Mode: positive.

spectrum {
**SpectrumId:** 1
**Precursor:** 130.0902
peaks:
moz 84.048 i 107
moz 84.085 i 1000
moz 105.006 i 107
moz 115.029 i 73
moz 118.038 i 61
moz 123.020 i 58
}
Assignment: Mass differences fit CH2O2 to 84.085, C2H6O to 84.048. Retention time: 0.3 min.

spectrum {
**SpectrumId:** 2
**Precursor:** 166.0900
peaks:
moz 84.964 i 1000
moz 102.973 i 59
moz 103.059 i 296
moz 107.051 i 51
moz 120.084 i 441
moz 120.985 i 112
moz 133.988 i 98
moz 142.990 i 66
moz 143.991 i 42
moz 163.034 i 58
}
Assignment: Mass differences fit CH2O2 to 120.084. Retention time: 1.8 min.

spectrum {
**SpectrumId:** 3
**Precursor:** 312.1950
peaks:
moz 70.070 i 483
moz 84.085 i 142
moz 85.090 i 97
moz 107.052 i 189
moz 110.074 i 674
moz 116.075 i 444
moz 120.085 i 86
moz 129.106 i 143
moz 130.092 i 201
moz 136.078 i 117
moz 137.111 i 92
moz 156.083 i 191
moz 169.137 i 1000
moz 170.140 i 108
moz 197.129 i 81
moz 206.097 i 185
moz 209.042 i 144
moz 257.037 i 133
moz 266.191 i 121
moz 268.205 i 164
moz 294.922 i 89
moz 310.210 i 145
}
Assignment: Mass differences fit CO2 to 268.205, CH2O2 to 266.191. Retention time: 2.5 min.

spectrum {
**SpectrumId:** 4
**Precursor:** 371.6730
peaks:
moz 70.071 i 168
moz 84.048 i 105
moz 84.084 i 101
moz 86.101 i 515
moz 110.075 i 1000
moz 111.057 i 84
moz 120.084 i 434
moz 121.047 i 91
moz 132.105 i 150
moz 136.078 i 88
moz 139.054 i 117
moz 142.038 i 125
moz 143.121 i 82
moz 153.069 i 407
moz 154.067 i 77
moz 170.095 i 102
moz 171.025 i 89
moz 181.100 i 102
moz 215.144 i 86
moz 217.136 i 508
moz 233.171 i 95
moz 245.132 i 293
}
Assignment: No annotation. Retention time: 3.5 min.

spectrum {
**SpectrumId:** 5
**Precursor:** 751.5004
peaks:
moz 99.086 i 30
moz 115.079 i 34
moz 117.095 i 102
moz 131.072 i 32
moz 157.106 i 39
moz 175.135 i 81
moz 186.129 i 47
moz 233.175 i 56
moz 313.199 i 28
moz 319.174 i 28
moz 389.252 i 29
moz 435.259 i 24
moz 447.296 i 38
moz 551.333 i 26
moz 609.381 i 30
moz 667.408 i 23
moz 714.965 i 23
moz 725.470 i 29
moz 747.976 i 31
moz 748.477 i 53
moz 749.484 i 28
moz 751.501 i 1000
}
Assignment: No confident match or formula. Retention time: 8.4 min.

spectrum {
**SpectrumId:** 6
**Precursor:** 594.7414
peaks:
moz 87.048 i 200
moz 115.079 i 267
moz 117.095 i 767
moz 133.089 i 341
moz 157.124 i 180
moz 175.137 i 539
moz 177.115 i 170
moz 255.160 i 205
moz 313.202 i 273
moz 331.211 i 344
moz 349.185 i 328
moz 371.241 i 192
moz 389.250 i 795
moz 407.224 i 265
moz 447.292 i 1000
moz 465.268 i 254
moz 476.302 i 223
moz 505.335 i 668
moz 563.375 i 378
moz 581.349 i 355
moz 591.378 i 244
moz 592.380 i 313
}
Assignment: Unknown. Retention time: 8.9 min.

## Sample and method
Organism: Mus musculus
Instrument: impact
Preparation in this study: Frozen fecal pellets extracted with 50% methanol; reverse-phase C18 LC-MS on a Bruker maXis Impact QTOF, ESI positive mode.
Method: LC-MS C18 positive ESI, maXis Impact
Infection phase: post
Material: feces
Extract: 50% methanol
Latitude and longitude as deposited: 32.84 N, 117.26 W
Time: day 17 post-infection
Health: healthy
Treatment: uninfected control
Tags: Chagas, fecal, Trypanosoma cruzi
